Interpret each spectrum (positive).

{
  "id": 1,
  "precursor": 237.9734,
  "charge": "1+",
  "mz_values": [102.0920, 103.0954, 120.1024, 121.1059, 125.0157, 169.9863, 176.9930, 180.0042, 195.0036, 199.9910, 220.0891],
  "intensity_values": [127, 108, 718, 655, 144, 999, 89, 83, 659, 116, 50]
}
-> Formula: undetermined. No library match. Eluted at 19 s.

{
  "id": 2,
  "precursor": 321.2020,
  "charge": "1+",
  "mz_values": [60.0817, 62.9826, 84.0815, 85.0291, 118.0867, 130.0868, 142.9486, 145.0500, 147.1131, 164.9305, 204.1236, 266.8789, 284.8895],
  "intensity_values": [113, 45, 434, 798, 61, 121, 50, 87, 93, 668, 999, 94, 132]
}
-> Low-mass fragments fit 147.1131 C6H15N2O2+, 118.0867 C5H12NO2+, 85.0291 C4H5O2+, 84.0815 C5H10N+, 60.0817 C3H10N+. Often a marker: 85.0291 (the acylcarnitine marker), 84.0815 (lysine or pipecolate immonium); isomers are possible. Formula: undetermined. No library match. Eluted at 22 s.

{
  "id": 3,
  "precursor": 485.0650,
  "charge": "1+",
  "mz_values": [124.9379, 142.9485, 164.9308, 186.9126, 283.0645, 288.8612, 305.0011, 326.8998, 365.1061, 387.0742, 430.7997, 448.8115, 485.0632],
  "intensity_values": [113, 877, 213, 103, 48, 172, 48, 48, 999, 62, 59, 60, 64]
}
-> Ranked ion formulas (unconfirmed): C17H22N2NaO9S2+ (score 0.11, explains 58%). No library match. Eluted at 23 s.

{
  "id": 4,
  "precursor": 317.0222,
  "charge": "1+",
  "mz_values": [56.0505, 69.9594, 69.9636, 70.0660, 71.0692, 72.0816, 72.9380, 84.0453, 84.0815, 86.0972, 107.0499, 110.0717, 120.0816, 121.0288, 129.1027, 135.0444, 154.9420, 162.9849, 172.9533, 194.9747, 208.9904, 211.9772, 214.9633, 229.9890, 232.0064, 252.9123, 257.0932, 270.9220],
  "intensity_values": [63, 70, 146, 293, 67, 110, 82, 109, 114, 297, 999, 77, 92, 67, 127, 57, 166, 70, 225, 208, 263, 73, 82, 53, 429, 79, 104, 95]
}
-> Probably not a sample metabolite as such: iron adduct ion, FeC13H13N2O4+. Eluted at 43 s.

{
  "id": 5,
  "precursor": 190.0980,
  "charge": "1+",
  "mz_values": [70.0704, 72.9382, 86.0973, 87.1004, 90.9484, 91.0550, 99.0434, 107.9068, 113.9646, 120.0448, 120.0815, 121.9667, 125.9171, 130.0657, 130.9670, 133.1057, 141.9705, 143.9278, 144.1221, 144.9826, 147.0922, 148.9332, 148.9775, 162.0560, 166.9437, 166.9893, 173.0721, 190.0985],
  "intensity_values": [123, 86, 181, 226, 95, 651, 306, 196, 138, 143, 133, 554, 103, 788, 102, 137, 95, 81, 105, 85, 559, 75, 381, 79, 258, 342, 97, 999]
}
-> Losses from the precursor: NH3 to 173.0721, HNCO to 147.0922. Ranked ion formulas (unconfirmed): C10H12N3O+ (score 0.69, explains 45%). The first would be C10H11N3O as [M+H]+. Assuming C10H12N3O+: main product ions: 147.0922 C9H11N2+, 130.0657 C9H8N+, 91.0550 C7H7+. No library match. Eluted at 50 s.

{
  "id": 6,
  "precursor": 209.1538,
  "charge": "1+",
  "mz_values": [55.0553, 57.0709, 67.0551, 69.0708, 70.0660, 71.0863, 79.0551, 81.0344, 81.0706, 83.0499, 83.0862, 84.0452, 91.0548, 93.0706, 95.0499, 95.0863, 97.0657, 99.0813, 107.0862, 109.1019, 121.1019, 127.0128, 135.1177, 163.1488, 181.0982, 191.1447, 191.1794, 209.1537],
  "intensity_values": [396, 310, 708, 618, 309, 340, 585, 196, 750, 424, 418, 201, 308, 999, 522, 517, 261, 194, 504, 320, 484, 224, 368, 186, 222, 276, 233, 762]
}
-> Losses from the precursor: H2O to 191.1447, CH2O2 to 163.1488. Low-mass fragments fit 93.0706 C7H9+, 81.0706 C6H9+, 79.0551 C6H7+, 69.0708 C5H9+, 67.0551 C5H7+. Formula: undetermined. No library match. Eluted at 6 s.

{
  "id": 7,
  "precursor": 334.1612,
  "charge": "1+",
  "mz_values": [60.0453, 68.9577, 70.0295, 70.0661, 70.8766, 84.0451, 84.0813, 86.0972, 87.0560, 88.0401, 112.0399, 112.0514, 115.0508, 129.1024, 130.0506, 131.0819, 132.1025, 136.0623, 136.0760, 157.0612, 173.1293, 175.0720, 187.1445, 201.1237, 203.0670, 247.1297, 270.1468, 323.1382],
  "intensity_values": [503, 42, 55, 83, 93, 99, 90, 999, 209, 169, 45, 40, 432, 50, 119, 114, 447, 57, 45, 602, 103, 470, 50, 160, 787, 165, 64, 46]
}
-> Losses from the precursor: C8H13NO5 to 131.0819. Fragment formulas: 203.0670 C7H11N2O5+, 86.0972 C5H12N+. [M+H]+ of C13H23N3O7; a weak lead is Ser-Asp-Leu, CC(C)CC(NC(=O)C(CC(=O)O)NC(=O)C(N)CO)C(=O)O or something close to it. Likely class: Polypeptides. Eluted at 53 s.
Structure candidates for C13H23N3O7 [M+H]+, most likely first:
Ser-Asp-Leu, CC(C)CC(NC(=O)C(CC(=O)O)NC(=O)C(N)CO)C(=O)O: 0.23
Ser-Asp-Ile, CCC(C)C(NC(=O)C(CC(=O)O)NC(=O)C(N)CO)C(=O)O: 0.08
none of these: 0.69

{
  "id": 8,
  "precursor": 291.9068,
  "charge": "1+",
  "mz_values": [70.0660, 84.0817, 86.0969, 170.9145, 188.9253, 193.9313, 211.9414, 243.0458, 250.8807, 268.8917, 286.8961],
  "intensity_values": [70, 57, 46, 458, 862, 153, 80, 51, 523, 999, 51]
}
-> Reads as inorganic or metal-containing ion. Eluted at 40 s.

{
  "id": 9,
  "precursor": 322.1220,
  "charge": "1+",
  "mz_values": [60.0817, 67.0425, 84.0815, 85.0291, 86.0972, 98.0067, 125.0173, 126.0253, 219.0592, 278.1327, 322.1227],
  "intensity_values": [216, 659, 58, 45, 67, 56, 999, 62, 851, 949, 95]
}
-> Ranked ion formulas (unconfirmed): C15H20N3O3S+ (score 0.80, explains 93%). The first would be C15H19N3O3S as [M+H]+. Assuming C15H20N3O3S+: fragment formulas: 278.1327 C14H20N3OS+, 219.0592 C11H11N2OS+, 125.0173 C5H5N2S+, 60.0817 C3H10N+. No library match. Eluted at 28 s.

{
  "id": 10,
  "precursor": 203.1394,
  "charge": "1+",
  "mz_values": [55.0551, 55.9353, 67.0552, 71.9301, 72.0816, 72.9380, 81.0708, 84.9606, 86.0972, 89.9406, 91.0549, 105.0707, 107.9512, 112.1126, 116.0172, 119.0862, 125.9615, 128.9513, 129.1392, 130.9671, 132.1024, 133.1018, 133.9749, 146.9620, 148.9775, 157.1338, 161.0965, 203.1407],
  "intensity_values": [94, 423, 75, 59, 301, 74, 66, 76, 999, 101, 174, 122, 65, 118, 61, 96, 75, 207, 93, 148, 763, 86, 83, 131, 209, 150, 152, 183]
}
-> Losses from the precursor: CH2O2 to 157.1338. Fragments: 132.1024 C6H14NO2+, 86.0972 C5H12N+, 72.0816 C4H10N+. C9H19N2O3+; most likely C9H18N2O3 as [M+H]+. No structure assigned. Likely class: Carboxylic acids and derivatives. Eluted at 45 s.
Structure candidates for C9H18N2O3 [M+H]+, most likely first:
Ala-Leu, CC(C)CC(NC(=O)C(C)N)C(=O)O: 0.37
Ala-Ile, CCC(C)C(NC(=O)C(C)N)C(=O)O: 0.13
2-(ethylcarbamoylamino)-3-methylpentanoic acid, CCNC(=O)NC(C(=O)O)C(C)CC: 0.06
2-(3-aminopropanoylamino)-3-methylpentanoic acid, CCC(C)C(NC(=O)CCN)C(=O)O: 0.04
none of these: 0.40

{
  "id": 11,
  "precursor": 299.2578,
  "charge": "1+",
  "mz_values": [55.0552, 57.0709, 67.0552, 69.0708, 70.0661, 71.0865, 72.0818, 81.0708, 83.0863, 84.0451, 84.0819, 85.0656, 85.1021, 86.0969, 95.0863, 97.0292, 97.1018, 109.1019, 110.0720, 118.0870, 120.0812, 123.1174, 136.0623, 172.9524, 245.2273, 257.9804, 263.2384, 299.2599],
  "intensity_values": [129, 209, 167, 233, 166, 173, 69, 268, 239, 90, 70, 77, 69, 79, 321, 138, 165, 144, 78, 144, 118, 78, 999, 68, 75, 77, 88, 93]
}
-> Low-mass fragments fit 95.0863 C7H11+, 83.0863 C6H11+, 81.0708 C6H9+, 69.0708 C5H9+, 57.0709 C4H9+. Formula: undetermined. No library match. Eluted at 37 s.

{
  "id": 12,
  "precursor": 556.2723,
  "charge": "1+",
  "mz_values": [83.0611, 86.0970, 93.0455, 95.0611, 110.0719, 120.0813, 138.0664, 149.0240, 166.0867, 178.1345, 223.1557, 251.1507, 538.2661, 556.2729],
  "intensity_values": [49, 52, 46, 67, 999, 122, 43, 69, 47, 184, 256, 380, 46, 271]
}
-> C23H38N7O9+; most likely C23H37N7O9 as [M+H]+. No structure assigned. Likely class: Polypeptides. This scan alone may not settle the call. Eluted at 40 s.

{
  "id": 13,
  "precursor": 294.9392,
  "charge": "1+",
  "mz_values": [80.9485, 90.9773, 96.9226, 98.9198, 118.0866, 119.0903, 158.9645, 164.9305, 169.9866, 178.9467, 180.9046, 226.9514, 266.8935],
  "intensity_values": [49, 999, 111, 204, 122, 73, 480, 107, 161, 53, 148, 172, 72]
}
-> Reads as inorganic or metal-containing ion. Eluted at 15 s.

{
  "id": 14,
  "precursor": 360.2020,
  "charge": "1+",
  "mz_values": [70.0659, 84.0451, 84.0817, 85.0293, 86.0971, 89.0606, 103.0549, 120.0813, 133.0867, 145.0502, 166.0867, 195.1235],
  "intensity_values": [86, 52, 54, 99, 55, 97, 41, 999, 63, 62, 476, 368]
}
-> Ranked ion formulas (unconfirmed): C17H30NO7+ (score 0.82, explains 89%). Assuming C17H30NO7+: fragments: 195.1235 C8H19O5+, 166.0867 C9H12NO2+. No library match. Eluted at 37 s.

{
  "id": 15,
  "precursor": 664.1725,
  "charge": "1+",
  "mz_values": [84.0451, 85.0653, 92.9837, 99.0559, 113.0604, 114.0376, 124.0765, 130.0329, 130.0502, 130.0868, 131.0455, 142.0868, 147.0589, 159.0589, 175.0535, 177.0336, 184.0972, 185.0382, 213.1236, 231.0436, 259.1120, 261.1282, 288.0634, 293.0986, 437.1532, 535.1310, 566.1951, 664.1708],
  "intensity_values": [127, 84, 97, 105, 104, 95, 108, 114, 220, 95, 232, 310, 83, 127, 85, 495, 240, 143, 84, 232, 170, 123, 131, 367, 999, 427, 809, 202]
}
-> Low-mass fragments fit 130.0502 C5H8NO3+, 124.0765 C7H10NO+, 113.0604 C6H9O2+, 99.0559 C4H7N2O+, 84.0451 C4H6NO+. Formula: undetermined. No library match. Eluted at 35 s.

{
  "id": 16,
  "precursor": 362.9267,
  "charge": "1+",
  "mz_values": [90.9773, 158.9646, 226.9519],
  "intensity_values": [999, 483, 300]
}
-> Reads as inorganic or metal-containing ion. Eluted at 14 s.

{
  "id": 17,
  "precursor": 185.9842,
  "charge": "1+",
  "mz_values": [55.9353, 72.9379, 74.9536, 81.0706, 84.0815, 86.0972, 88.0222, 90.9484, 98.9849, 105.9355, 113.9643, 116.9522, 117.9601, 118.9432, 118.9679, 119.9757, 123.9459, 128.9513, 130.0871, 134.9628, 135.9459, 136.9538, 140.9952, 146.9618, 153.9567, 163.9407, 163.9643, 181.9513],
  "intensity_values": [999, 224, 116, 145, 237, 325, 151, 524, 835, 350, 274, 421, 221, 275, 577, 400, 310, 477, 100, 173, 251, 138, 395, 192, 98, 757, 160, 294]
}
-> Reads as inorganic or metal-containing ion. Eluted at 39 s.

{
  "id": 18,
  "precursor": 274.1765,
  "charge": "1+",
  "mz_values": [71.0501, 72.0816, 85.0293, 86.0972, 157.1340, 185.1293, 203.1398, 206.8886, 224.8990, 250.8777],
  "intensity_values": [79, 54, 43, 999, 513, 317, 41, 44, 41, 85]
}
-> Main product ions: 185.1293 C9H17N2O2+, 157.1340 C8H17N2O+, 86.0972 C5H12N+. C12H24N3O4+; most likely C12H23N3O4 as [M+H]+. No structure assigned. Likely class: Polypeptides. Eluted at 50 s.
Structure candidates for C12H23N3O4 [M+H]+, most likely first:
Ile-Ala-Ala, CCC(C)C(N)C(=O)NC(C)C(=O)NC(C)C(=O)O: 0.13
Leu-Ala-Ala, CC(C)CC(N)C(=O)NC(C)C(=O)NC(C)C(=O)O: 0.07
Ala-Ile-Ala, CCC(C)C(NC(=O)C(C)N)C(=O)NC(C)C(=O)O: 0.05
Ala-Leu-Ala, CC(C)CC(NC(=O)C(C)N)C(=O)NC(C)C(=O)O: 0.03
none of these: 0.72

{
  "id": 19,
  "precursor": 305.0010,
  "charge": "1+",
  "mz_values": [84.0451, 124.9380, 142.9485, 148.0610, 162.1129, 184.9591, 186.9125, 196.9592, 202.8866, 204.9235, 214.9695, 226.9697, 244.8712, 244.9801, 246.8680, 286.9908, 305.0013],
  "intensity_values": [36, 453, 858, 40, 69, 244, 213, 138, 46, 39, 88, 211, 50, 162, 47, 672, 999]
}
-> Reads as inorganic or metal-containing ion. Eluted at 21 s.

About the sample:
Organism: Mus musculus
MS platform: Q Exactive Plus
Material: lung tissue
Treatment: uninfected control
Method: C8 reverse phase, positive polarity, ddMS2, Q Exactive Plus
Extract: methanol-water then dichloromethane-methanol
Health: healthy
Project: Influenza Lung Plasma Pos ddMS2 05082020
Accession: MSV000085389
